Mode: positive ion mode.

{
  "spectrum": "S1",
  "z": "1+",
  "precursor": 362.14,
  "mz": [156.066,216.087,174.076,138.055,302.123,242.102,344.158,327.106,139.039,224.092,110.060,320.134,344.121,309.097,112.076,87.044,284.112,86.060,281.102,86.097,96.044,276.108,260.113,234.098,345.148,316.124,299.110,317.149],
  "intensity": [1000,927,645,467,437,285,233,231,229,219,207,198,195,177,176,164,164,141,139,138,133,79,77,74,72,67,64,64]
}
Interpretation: Low-mass fragments fit 174.076 C7H12NO4+, 156.066 C7H10NO3+, 139.039 C7H7O3+, 138.055 C7H8NO2+, 112.076 C6H10NO+, 110.060 C6H8NO+, 96.044 C5H6NO+, 87.044 C4H7O2+, 86.097 C5H12N+, 86.060 C4H8NO+. It comes off at 164 s.

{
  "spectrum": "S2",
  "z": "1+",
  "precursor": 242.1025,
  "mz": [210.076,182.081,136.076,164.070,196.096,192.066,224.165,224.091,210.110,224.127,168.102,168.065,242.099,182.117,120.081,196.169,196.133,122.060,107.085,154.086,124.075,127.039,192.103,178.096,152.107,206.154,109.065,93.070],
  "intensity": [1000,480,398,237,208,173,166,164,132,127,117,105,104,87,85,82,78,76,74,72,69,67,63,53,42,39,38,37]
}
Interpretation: Low-mass fragments fit 168.065 C8H10NO3+, 136.076 C8H10NO+, 127.039 C6H7O3+, 124.075 C7H10NO+, 120.081 C8H10N+, 107.085 C8H11+. Commonly read as 136.076 (tyrosine immonium), though other structures fit. It comes off at 229 s.

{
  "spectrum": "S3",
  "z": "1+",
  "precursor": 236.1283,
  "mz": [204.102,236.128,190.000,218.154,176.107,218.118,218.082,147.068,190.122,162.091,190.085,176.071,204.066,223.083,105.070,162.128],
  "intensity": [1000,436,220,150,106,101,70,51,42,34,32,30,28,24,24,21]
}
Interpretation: No annotation. It comes off at 236 s.

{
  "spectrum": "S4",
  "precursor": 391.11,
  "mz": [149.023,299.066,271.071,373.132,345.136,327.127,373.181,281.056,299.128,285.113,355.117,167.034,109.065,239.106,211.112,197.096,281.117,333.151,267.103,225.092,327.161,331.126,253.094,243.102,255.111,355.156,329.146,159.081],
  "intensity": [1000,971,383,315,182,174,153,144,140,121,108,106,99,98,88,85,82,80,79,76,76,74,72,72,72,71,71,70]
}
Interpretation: Low-mass fragments fit 109.065 C7H9O+. It comes off at 248 s.

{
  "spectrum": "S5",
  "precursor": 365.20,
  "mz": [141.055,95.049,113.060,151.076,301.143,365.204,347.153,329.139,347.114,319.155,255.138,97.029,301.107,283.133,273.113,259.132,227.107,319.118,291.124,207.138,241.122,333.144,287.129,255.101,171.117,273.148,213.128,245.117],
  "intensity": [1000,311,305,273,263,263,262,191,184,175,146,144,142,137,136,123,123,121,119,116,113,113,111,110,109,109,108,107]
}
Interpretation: Low-mass fragments fit 171.117 C13H15+, 151.076 C9H11O2+, 141.055 C7H9O3+, 113.060 C6H9O2+, 97.029 C5H5O2+, 95.049 C6H7O+. It comes off at 279 s.

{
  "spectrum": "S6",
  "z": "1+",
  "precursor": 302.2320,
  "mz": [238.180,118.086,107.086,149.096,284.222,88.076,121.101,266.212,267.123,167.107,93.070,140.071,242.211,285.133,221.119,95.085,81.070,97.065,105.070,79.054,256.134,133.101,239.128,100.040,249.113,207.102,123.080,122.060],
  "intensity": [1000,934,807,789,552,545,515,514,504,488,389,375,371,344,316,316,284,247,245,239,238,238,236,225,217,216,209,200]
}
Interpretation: Low-mass fragments fit 118.086 C5H12NO2+, 100.040 C4H6NO2+, 97.065 C6H9O+, 95.085 C7H11+, 93.070 C7H9+, 88.076 C4H10NO+, 81.070 C6H9+, 79.054 C6H7+. It comes off at 293 s.

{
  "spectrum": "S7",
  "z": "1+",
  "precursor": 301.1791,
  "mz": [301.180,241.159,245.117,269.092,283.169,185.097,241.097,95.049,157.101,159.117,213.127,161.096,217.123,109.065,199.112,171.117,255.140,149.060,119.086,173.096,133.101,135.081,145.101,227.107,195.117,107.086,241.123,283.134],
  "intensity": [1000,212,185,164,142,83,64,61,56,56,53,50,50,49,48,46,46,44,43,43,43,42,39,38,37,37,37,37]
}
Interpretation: Low-mass fragments fit 171.117 C13H15+, 159.117 C12H15+, 135.081 C9H11O+, 119.086 C9H11+, 109.065 C7H9O+, 107.086 C8H11+, 95.049 C6H7O+. It comes off at 384 s.

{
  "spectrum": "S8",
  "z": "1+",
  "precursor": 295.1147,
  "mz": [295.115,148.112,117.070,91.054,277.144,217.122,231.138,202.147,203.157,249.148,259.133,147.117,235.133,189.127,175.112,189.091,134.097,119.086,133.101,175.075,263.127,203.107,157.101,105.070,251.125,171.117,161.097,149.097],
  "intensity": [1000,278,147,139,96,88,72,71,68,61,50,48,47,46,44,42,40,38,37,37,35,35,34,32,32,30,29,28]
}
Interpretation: Low-mass fragments fit 171.117 C13H15+, 149.097 C10H13O+, 148.112 C10H14N+, 119.086 C9H11+, 117.070 C9H9+, 105.070 C8H9+, 91.054 C7H7+. Commonly read as 91.054 (benzyl or tropylium), though other structures fit. It comes off at 403 s.

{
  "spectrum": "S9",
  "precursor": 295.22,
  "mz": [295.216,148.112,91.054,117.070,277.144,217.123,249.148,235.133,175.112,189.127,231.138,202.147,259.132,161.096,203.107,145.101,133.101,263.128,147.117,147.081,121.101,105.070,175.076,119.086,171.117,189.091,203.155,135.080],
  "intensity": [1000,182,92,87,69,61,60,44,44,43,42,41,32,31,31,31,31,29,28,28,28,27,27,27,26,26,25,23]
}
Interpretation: The ion at 148.112 would be the monomer if this is a proton-bound dimer. Low-mass fragments fit 148.112 C10H14N+, 147.117 C11H15+, 121.101 C9H13+, 119.086 C9H11+, 105.070 C8H9+, 91.054 C7H7+. Commonly read as 91.054 (benzyl or tropylium), though other structures fit. It comes off at 404 s.

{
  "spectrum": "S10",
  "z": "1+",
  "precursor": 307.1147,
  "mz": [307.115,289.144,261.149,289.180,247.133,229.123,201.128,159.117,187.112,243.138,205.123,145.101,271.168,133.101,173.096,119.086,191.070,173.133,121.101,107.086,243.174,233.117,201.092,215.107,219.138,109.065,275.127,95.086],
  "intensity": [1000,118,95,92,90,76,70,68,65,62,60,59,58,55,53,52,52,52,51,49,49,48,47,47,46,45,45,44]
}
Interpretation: Low-mass fragments fit 121.101 C9H13+, 119.086 C9H11+, 109.065 C7H9O+, 107.086 C8H11+, 95.086 C7H11+. It comes off at 438 s.

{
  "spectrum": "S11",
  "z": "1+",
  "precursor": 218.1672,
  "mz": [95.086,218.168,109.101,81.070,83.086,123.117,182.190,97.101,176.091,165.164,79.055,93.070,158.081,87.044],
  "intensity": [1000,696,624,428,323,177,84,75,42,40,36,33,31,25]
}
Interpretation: Low-mass fragments fit 123.117 C9H15+, 109.101 C8H13+, 97.101 C7H13+, 95.086 C7H11+, 83.086 C6H11+, 81.070 C6H9+. It comes off at 446 s.

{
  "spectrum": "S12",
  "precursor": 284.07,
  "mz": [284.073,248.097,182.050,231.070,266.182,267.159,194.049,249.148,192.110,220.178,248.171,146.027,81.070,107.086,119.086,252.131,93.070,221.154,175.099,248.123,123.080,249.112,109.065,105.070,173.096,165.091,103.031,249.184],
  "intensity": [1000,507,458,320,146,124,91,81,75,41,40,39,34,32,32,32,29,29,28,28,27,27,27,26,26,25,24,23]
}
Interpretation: Likely calcium adduct ion: CaC9H21O5Cl+. It comes off at 457 s.

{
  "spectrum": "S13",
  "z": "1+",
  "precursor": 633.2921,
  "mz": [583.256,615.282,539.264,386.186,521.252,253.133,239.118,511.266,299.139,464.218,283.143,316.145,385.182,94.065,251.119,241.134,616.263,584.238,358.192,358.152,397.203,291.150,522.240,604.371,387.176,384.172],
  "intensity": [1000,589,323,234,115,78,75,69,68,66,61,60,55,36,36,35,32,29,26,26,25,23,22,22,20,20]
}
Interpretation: Not annotated. It comes off at 475 s.

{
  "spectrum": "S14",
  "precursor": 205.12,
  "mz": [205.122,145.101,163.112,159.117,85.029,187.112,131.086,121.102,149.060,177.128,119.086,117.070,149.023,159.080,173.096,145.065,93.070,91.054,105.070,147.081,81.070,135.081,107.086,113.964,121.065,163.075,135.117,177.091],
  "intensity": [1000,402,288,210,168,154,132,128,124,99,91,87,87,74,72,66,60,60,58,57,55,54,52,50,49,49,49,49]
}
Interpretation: Low-mass fragments fit 163.112 C11H15O+, 159.080 C11H11O+, 135.117 C10H15+, 135.081 C9H11O+, 131.086 C10H11+, 121.102 C9H13+, 107.086 C8H11+, 93.070 C7H9+, 85.029 C4H5O2+, 81.070 C6H9+. It comes off at 475 s.

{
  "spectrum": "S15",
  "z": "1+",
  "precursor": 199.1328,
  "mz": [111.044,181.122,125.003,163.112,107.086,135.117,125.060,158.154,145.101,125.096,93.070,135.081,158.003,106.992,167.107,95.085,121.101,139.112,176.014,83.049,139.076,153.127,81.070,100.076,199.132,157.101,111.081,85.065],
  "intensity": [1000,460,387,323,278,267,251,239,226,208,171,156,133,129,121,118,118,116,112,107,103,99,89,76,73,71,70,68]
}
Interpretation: Low-mass fragments fit 153.127 C10H17O+, 139.112 C9H15O+, 139.076 C8H11O2+, 135.117 C10H15+, 125.096 C8H13O+, 125.060 C7H9O2+, 121.101 C9H13+, 111.081 C7H11O+, 111.044 C6H7O2+, 107.086 C8H11+, 95.085 C7H11+, 93.070 C7H9+, 85.065 C5H9O+, 83.049 C5H7O+, 81.070 C6H9+. It comes off at 486 s.

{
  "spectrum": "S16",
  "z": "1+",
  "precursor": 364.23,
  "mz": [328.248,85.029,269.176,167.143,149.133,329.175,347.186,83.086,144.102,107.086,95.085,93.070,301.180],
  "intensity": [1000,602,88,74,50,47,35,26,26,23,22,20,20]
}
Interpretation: Low-mass fragments fit 167.143 C11H19O+, 85.029 C4H5O2+. It comes off at 503 s.

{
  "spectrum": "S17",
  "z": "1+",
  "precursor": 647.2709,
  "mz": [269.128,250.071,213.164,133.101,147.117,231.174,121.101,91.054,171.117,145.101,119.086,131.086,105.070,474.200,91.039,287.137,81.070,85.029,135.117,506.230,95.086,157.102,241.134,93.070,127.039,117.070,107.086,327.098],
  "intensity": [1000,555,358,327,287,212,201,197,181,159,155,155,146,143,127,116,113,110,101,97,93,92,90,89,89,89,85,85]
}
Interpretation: Low-mass fragments fit 171.117 C13H15+, 147.117 C11H15+, 135.117 C10H15+, 131.086 C10H11+, 127.039 C6H7O3+, 121.101 C9H13+, 119.086 C9H11+, 117.070 C9H9+, 107.086 C8H11+, 105.070 C8H9+, 95.086 C7H11+, 93.070 C7H9+, 91.054 C7H7+, 91.039 C3H7O3+, 85.029 C4H5O2+, 81.070 C6H9+. Commonly read as 91.054 (benzyl or tropylium), though other structures fit. It comes off at 514 s.

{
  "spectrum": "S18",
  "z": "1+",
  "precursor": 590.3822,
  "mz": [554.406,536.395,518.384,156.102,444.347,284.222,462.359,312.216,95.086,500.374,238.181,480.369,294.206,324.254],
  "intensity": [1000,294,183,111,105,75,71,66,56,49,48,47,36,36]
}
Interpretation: Low-mass fragments fit 156.102 C8H14NO2+, 95.086 C7H11+. It comes off at 525 s.

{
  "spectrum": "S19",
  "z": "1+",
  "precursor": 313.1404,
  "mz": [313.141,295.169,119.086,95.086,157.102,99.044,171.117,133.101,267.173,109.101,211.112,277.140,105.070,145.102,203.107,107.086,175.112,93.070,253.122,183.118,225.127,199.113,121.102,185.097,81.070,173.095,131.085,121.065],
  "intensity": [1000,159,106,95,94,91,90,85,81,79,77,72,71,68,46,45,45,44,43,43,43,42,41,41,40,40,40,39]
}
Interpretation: Low-mass fragments fit 171.117 C13H15+, 131.085 C10H11+, 121.102 C9H13+, 121.065 C8H9O+, 119.086 C9H11+, 109.101 C8H13+, 107.086 C8H11+, 105.070 C8H9+, 99.044 C5H7O2+, 95.086 C7H11+, 93.070 C7H9+, 81.070 C6H9+. It comes off at 534 s.

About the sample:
Source given for the study: environmental samples
MS platform: Q Exactive
Latitude and longitude as deposited: 34.85 N, 121.43 W
Extract: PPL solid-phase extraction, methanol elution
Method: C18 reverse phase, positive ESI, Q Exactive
Material: seawater dissolved organic matter
Study: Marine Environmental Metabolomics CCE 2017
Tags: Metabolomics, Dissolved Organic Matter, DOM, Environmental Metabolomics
